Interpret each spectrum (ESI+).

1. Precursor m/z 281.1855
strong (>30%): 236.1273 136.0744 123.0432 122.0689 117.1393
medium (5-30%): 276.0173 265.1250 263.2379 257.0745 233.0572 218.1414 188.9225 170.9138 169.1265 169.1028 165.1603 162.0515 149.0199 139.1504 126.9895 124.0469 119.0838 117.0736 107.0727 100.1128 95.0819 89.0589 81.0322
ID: Neutral losses: C2H7N to 236.1273. Low-mass fragments fit 89.0589 C4H9O2+. Often a marker: 89.0589 (polyethylene glycol unit); isomers are possible. Ranked ion formulas (unconfirmed): C15H25N2O3+ (27% of fragment height). tR 72 s.

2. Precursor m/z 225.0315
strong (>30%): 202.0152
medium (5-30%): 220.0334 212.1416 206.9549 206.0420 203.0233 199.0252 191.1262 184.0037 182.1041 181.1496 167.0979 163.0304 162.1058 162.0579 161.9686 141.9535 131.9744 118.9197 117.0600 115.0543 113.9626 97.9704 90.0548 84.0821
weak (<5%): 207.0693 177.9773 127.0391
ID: Low-mass fragments fit 115.0543 C9H7+. tR 75 s.

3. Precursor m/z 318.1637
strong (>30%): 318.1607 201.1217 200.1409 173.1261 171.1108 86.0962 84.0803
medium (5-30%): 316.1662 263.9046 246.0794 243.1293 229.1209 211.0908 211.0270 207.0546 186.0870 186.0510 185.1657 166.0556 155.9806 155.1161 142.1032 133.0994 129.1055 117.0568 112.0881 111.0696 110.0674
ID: Low-mass fragments fit 86.0962 C5H12N+, 84.0803 C5H10N+. Often a marker: 86.0962 (leucine or isoleucine immonium), 84.0803 (lysine or pipecolate immonium); isomers are possible. tR 60 s.

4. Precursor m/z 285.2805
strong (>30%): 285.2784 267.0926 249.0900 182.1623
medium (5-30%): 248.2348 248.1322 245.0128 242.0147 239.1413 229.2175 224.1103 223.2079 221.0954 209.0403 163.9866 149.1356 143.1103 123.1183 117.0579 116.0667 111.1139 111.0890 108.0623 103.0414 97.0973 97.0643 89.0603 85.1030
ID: Neutral losses: C4H8 to 229.2175. tR 90 s.

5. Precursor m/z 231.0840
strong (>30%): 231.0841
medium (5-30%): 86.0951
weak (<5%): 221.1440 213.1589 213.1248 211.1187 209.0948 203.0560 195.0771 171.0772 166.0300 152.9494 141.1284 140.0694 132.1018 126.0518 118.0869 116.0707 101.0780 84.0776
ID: No confident match or formula. tR 49 s.

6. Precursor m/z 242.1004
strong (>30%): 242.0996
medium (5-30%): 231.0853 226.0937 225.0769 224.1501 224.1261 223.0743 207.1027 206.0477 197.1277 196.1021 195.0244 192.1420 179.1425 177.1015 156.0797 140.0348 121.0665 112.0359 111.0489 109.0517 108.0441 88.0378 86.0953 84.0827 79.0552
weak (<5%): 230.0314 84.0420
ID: Best ion formula, uncertain: C9H17NNaO5+. Another ion of the same compound would help confirm this. tR 55 s.

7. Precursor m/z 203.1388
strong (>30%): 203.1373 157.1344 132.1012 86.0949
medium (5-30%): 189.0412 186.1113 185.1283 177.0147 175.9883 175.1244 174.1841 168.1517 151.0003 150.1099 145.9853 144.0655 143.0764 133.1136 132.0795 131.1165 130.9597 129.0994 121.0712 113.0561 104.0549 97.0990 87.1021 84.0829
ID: C9H19N2O3+; most likely C9H18N2O3 as [M+H]+. No structure assigned. tR 51 s.

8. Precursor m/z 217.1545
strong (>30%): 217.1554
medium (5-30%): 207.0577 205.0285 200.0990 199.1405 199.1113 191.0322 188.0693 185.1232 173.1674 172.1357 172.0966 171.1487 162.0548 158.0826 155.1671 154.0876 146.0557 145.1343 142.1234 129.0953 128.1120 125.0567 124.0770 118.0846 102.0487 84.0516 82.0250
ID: Best ion formula, uncertain: C10H21N2O3+. The call may need more than this one scan. tR 42 s.

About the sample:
Organism or sample type: Homo sapiens
Instrument: maXis
Material: feces (swab extract)
Extract: 90% ethanol
Title: AMG 500 09202016
Keywords: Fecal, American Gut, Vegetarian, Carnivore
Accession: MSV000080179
